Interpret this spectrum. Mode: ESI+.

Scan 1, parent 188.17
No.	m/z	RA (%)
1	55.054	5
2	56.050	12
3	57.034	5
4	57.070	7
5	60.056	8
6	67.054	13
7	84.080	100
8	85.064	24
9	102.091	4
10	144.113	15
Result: No confident formula. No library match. Retention time: 11.9 min.

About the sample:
Sample origin: Homo sapiens
Mass spectrometer: Q Exactive
Study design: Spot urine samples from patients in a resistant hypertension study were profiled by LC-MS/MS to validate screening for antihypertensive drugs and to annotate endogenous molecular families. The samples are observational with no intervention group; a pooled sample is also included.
Extract: chloroform/methanol/water (1:3:1)
Method: pHILIC, Q Exactive, positive mode MS/MS
Material: urine
Clinical group: resistant hypertension patients
Smoking: NonSmoker
Dataset: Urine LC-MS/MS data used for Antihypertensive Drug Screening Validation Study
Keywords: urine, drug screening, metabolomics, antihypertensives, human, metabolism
